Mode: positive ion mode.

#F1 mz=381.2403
55.0548 (4), 57.0340 (13, C3H5O+), 57.0703 (10, C4H9+), 69.0702 (13, C5H9+), 71.0858 (7, C5H11+), 81.0701 (4, C6H9+), 83.0857 (14, C6H11+), 85.1013 (4, C6H13+), 95.0855 (4, C7H11+), 97.1012 (13, C7H13+), 109.1012 (3), 111.1168 (7, C8H15+), 112.9998 (86), 169.0260 (100, C9H6NaO2+)
Annotation: Best ion formula, uncertain: C23H34NaO3+. This ion alone may not settle the call. Observed at 379 s.

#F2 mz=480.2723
55.0547 (2), 57.0703 (4), 58.0656 (3), 71.0859 (5, C5H11+), 83.0857 (2), 85.1018 (2), 86.0602 (22, C4H8NO+), 88.0395 (100, C3H6NO2+), 95.0856 (3), 98.9845 (4), 104.1071 (13, C5H14NO+), 109.1013 (2), 155.0105 (26, C3H8O5P+), 239.2378 (4), 308.2950 (95, C20H38NO+ (loss of C2H5O7P)), 317.0099 (2), 326.2714 (2), 393.2408 (4)
Annotation: Best ion formula, uncertain: C22H43NO8P+. This ion alone may not settle the call. Observed at 368 s.

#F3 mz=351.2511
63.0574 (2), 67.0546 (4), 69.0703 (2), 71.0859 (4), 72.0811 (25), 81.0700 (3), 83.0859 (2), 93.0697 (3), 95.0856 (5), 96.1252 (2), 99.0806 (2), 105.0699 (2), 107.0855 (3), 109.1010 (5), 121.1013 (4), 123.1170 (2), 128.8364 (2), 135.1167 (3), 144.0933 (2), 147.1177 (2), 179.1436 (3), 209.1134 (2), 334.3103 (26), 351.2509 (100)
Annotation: By mass alone: 135.1167 C10H15+, 123.1170 C9H15+, 109.1010 C8H13+, 107.0855 C8H11+, 105.0699 C8H9+, 99.0806 C6H11O+, 95.0856 C7H11+, 93.0697 C7H9+, 83.0859 C6H11+, 81.0700 C6H9+, 72.0811 C4H10N+, 71.0859 C5H11+, 69.0703 C5H9+, 67.0546 C5H7+. Observed at 362 s.

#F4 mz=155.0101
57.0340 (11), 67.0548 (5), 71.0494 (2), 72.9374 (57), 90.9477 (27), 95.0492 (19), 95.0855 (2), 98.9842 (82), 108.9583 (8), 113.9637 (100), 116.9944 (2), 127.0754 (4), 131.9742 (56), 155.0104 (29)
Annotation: Composition C3H8O5P+; not identified further. Much of the strong signal is not assigned to this ion. Observed at 372 s.

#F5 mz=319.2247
69.0699 (6, C5H9+), 95.0859 (10, C7H11+), 103.8530 (6), 114.9414 (6), 301.2143 (100, C18H30NaO2+ (loss of H2O)), 319.2248 (82, C18H32NaO3+ precursor)
Annotation: C18H32NaO3+; most likely C18H32O3 as [M+Na]+. No structure assigned. Observed at 365 s.

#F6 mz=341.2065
62.9821 (22), 67.0547 (1, C5H7+), 69.0702 (2, C5H9+), 75.0973 (1), 81.0701 (4, C6H9+), 83.0856 (2, C6H11+), 84.0809 (1, C5H10N+), 95.0855 (4, C7H11+), 97.1013 (2, C7H13+), 105.0701 (2, C8H9+), 109.1014 (2, C8H13+), 111.1170 (1, C8H15+), 119.0859 (2, C9H11+), 121.1011 (2), 123.1173 (1, C9H15+), 133.1006 (1, C10H13+), 145.1005 (1, C11H13+ (loss of C6H16N2O5)), 159.1173 (1, C12H15+ (loss of C5H14N2O5)), 175.1485 (1, C13H19+ (loss of C4H10N2O5)), 199.1482 (1), 300.2902 (2), 323.1962 (24, C17H27N2O4+ (loss of H2O)), 341.2065 (100, C17H29N2O5+ precursor)
Annotation: Best ion formula, uncertain: C17H29N2O5+. A better scan would help confirm this. Observed at 380 s.

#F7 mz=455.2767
57.0340 (5, C3H5O+), 57.0704 (5, C4H9+), 69.0703 (7, C5H9+), 71.0859 (5, C5H11+), 81.0701 (2), 83.0857 (7, C6H11+), 85.1014 (2), 95.0856 (3), 97.1013 (6, C7H13+), 98.9842 (41, H4O4P+), 111.1170 (3), 155.0105 (100, C3H8O5P+), 173.0211 (15, C3H10O6P+), 229.0474 (12, C6H14O7P+), 314.2769 (2)
Annotation: Tentatively the lipid LPG O-15:1 (C21H43O8P, [M+H]+). Observed at 366 s.

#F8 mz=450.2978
58.0656 (100, C3H8N+), 68.0329 (3), 68.9557 (3), 77.8905 (3), 78.0129 (3), 100.0757 (27, C5H10NO+), 115.9792 (4), 124.1583 (4), 175.8597 (4), 320.2960 (11, C21H38NO+ (loss of CH7O5P)), 432.1975 (4), 433.3754 (5)
Annotation: Composition C22H45NO6P+; not identified further. Likely class: Glycerophospholipids. A better scan would help confirm this. Observed at 364 s.

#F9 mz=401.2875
69.0702 (3, C5H9+), 81.0702 (4, C6H9+), 83.0857 (2, C6H11+), 95.0856 (5, C7H11+), 99.0804 (1, C6H11O+), 105.0702 (2, C8H9+), 107.0853 (2, C8H11+), 109.1012 (3, C8H13+), 115.0367 (28, C3H8NaO3+), 119.0854 (2, C9H11+), 121.1012 (2), 133.1014 (2, C10H13+), 135.1171 (2, C10H15+), 145.1012 (6, C11H13+), 147.1168 (2, C11H15+), 159.1167 (4, C12H15+), 161.1325 (2, C12H17+), 173.1321 (2, C13H17+), 187.1483 (2, C14H19+), 199.1483 (3, C15H19+), 201.1637 (2, C15H21+), 213.1641 (4, C16H21+ (loss of C4H21NaO6)), 227.1796 (4), 241.1955 (2), 253.1958 (2), 255.2108 (6), 383.3313 (31), 401.2880 (100, C20H42NaO6+ precursor)
Annotation: C20H42NaO6+; most likely C20H42O6 as [M+Na]+. No structure assigned. A better scan would help confirm this. Observed at 365 s.

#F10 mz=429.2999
69.0704 (9, C5H9+), 81.0703 (18, C6H9+), 95.0856 (20, C7H11+), 97.1013 (17, C7H13+), 105.0703 (9, C8H9+), 109.1012 (12, C8H13+), 119.0856 (22, C9H11+), 121.1012 (13), 133.1011 (12, C10H13+), 135.1168 (15, C10H15+), 145.1010 (16, C11H13+), 147.1164 (8, C11H15+), 155.0855 (26, C12H11+), 157.1010 (10, C12H13+), 169.1011 (13, C13H13+), 171.1170 (10, C13H15+), 173.0963 (26, C12H13O+), 183.1170 (27, C14H15+), 185.1330 (14, C14H17+), 209.1329 (18, C16H17+), 210.1403 (14, C16H18+•), 211.1479 (10, C16H19+), 223.1486 (8, C17H19+), 253.1960 (9, C19H25+ (loss of C8H16O4)), 267.1730 (12), 353.2473 (47, C24H33O2+ (loss of C3H8O2)), 393.2787 (24, C27H37O2+ (loss of 2 H2O)), 411.2870 (100)
Annotation: Composition C27H41O4+; not identified further. Likely class: Steroids and steroid derivatives. Observed at 370 s.

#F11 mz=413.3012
116.0342 (19, C4H6NO3+), 145.0608 (100, C5H9N2O3+), 187.0711 (3), 395.2907 (9, C22H39N2O4+ (loss of H2O)), 413.3034 (11, C22H41N2O5+ precursor)
Annotation: C22H41N2O5+; most likely C22H40N2O5 as [M+H]+. No structure assigned. Likely class: Carboxylic acids and derivatives. A better scan would help confirm this. Observed at 378 s.

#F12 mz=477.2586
115.0369 (3, C3H8NaO3+), 120.9659 (2), 176.9924 (68, C3H7NaO5P+), 195.0030 (28, C3H9NaO6P+), 251.0293 (49, C6H13NaO7P+), 323.2555 (2), 385.2115 (17, C18H35NaO5P+ (loss of C3H8O3)), 403.2218 (3, C18H37NaO6P+ (loss of C3H6O2)), 459.2516 (2), 477.2587 (100, C21H43NaO8P+ precursor)
Annotation: Tentatively the lipid LPG O-15:1 (C21H43O8P, [M+Na]+). Observed at 367 s.

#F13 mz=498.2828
57.0340 (3), 57.0704 (14, C4H9+), 60.0449 (9, C2H6NO+), 67.0546 (3), 69.0703 (3), 71.0858 (14, C5H11+), 81.0701 (7, C6H9+), 83.0857 (6, C6H11+), 85.1013 (9, C6H13+), 88.0394 (61, C3H6NO2+), 95.0856 (10, C7H11+), 97.1012 (3), 98.9842 (11, H4O4P+), 106.0499 (33, C3H8NO3+), 109.1012 (5, C8H13+), 123.1167 (2), 155.0104 (33, C3H8O5P+), 173.0210 (5, C3H10O6P+), 239.2372 (5, C16H31O+), 313.2738 (100, C19H37O3+ (loss of C3H8NO6P)), 326.2692 (10, C19H36NO3+ (loss of C3H9O6P)), 393.2402 (12, C19H38O6P+ (loss of C3H7NO3))
Annotation: Tentatively the lipid LPS 16:0 (C22H44NO9P, [M+H]+). Observed at 366 s.

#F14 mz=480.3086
57.0704 (3), 70.0291 (2), 71.0858 (3), 81.0701 (2), 83.0859 (2), 85.1013 (3), 86.0602 (37, C4H8NO+), 88.0395 (100, C3H6NO2+), 95.0856 (3), 98.9843 (4), 155.0105 (32, C3H8O5P+), 239.2375 (3), 308.2949 (33, C20H38NO+ (loss of C3H9O6P)), 326.2712 (3), 393.2402 (5, C19H38O6P+ (loss of C4H9NO))
Annotation: C23H47NO7P+; most likely C23H46NO7P as [M+H]+. No structure assigned. Likely class: Glycerophospholipids. A better scan would help confirm this. Observed at 366 s.
Ranked candidates for C23H46NO7P [M+H]+: CCCCCCCC=CCCCCCCCC(=O)OCC(O)COP(=O)(O)OCCNC (in silico): 10%; other: 90%

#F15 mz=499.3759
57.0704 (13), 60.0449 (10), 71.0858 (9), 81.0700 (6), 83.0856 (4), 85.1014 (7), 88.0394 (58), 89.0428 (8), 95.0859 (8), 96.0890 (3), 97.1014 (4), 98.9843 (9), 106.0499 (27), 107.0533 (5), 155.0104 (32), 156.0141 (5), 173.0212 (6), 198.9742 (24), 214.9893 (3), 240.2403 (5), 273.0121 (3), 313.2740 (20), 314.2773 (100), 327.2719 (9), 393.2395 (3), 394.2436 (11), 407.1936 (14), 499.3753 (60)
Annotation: Best ion formula, uncertain: C30H52NaO4+. This ion alone may not settle the call. Observed at 367 s.

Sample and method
Source given for the study: environmental samples
Acquired on: Q Exactive
Method: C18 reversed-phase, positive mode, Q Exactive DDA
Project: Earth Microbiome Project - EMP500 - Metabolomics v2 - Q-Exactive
